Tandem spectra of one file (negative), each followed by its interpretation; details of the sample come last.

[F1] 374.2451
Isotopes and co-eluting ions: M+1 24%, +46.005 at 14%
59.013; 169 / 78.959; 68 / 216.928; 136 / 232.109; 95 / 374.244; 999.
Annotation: Likely formula C21H33N3O3 ([M-H]-, ion C21H32N3O3-). Another ion of the same compound would help confirm this. RT = 6.8 min CE 35.
Peaks:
  59.013: C2H3O2-
  374.244: precursor

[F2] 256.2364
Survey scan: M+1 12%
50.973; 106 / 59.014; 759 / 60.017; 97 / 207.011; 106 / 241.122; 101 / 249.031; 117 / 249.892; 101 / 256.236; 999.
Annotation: Likely formula C16H32O2 ([M-H]-, ion C16H31O2-). What was isolated is the M+1 isotope of that ion. RT = 6.8 min CE 35.

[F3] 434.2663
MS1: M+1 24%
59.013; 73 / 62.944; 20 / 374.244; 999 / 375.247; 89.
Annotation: Likely formula C21H33N3O3 ([M+CH3COO]-, ion C23H36N3O5-). Class: Benzene and substituted derivatives. RT = 6.8 min CE 35.
Chance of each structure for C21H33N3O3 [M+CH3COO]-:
  0.31 CC(C)(C)C(=O)Nc1cc(NC(=O)C(C)(C)C)cc(NC(=O)C(C)(C)C)c1
  0.04 N-[3,5-bis(3-methylbutanoylamino)phenyl]-3-methylbutanamide, CC(C)CC(=O)Nc1cc(NC(=O)CC(C)C)cc(NC(=O)CC(C)C)c1
  0.65 other
Peaks:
  59.013: C2H3O2-
  374.244: C21H32N3O3- (C2H4O2 lost)

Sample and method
Sample origin: Vibrio cholerae
MS platform: Thermo Fusion Orbitrap
This injection: method: hilic neg; strain: N16961 background; material: bacterial cells; factor: mutanat; sample source: Bacterial origin
Project: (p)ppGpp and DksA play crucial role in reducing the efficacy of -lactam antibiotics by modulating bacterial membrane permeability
